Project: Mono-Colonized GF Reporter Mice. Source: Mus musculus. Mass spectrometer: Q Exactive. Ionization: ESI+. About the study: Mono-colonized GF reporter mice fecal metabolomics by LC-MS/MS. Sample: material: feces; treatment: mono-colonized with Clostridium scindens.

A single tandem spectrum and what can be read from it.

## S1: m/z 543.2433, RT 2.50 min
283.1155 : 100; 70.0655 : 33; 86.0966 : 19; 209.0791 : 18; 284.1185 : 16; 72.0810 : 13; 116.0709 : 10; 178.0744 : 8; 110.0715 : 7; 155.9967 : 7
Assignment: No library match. No formula scored well. Low-mass fragments fit 116.0709 C5H10NO2+, 110.0715 C5H8N3+, 86.0966 C5H12N+, 72.0810 C4H10N+, 70.0655 C4H8N+. Commonly read as 86.0966 (leucine or isoleucine immonium), 70.0655 (proline immonium), though other structures fit.
